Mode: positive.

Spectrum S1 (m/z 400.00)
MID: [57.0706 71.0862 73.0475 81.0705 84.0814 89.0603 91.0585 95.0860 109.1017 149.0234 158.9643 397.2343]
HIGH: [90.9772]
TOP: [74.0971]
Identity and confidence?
Small ions: 109.1017 C8H13+, 95.0860 C7H11+, 89.0603 C4H9O2+, 84.0814 C5H10N+, 81.0705 C6H9+, 74.0971 C4H12N+, 71.0862 C5H11+. RT 10.3 min.

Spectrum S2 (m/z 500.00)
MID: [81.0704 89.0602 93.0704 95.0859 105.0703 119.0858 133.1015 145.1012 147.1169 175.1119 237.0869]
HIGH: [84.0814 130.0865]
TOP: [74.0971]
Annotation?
Small ions: 147.1169 C11H15+, 145.1012 C11H13+, 133.1015 C10H13+, 130.0865 C6H12NO2+, 119.0858 C9H11+, 105.0703 C8H9+, 95.0859 C7H11+, 93.0704 C7H9+, 89.0602 C4H9O2+, 84.0814 C5H10N+, 81.0704 C6H9+, 74.0971 C4H12N+. Commonly read as 89.0602 (polyethylene glycol unit), 84.0814 (lysine or pipecolate immonium), though other structures fit. RT 10.3 min.

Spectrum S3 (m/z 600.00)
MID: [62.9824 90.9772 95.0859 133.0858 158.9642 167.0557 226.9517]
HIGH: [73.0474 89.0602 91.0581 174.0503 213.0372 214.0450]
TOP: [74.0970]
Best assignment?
Small ions: 133.0858 C6H13O3+, 95.0859 C7H11+, 89.0602 C4H9O2+, 74.0970 C4H12N+. Commonly read as 133.0858 (polyethylene glycol unit), 89.0602 (polyethylene glycol unit), though other structures fit. RT 10.3 min.

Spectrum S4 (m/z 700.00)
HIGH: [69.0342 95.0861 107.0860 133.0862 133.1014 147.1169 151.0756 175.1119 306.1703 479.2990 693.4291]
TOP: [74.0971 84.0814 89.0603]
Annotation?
Small ions: 147.1169 C11H15+, 133.1014 C10H13+, 133.0862 C6H13O3+, 107.0860 C8H11+, 95.0861 C7H11+, 89.0603 C4H9O2+, 84.0814 C5H10N+, 74.0971 C4H12N+, 69.0342 C4H5O+. Commonly read as 133.0862 (polyethylene glycol unit), 89.0603 (polyethylene glycol unit), 84.0814 (lysine or pipecolate immonium), though other structures fit. RT 10.3 min.

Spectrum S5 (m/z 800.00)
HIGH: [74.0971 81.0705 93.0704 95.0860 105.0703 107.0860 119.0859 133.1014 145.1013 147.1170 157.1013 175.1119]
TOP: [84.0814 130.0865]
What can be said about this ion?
Small ions: 157.1013 C12H13+, 147.1170 C11H15+, 145.1013 C11H13+, 133.1014 C10H13+, 130.0865 C6H12NO2+, 119.0859 C9H11+, 107.0860 C8H11+, 105.0703 C8H9+, 95.0860 C7H11+, 93.0704 C7H9+, 84.0814 C5H10N+, 81.0705 C6H9+, 74.0971 C4H12N+. Commonly read as 84.0814 (lysine or pipecolate immonium), though other structures fit. RT 10.3 min.

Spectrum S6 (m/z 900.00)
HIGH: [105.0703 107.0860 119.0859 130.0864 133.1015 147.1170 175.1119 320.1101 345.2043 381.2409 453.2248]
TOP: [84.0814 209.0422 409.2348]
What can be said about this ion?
Small ions: 147.1170 C11H15+, 133.1015 C10H13+, 130.0864 C6H12NO2+, 119.0859 C9H11+, 107.0860 C8H11+, 105.0703 C8H9+, 84.0814 C5H10N+. Commonly read as 84.0814 (lysine or pipecolate immonium), though other structures fit. RT 10.3 min.

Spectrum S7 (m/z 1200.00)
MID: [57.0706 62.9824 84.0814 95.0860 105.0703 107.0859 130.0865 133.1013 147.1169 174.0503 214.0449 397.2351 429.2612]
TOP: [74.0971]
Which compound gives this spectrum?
Small ions: 147.1169 C11H15+, 133.1013 C10H13+, 130.0865 C6H12NO2+, 107.0859 C8H11+, 105.0703 C8H9+, 95.0860 C7H11+, 84.0814 C5H10N+, 74.0971 C4H12N+. RT 10.3 min.

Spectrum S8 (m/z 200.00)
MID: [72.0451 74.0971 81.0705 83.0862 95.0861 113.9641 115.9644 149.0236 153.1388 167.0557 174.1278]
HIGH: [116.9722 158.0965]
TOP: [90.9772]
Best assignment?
Not annotated. RT 10.3 min.

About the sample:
Acquired on: Q Exactive HF
Preparation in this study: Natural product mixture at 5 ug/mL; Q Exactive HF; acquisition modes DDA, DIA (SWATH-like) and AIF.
Run type: standard
Method: data-independent acquisition (DIA/SWATH), Q Exactive HF
Dose: 5 ug/mL
Material: mixture of natural product standards
Study: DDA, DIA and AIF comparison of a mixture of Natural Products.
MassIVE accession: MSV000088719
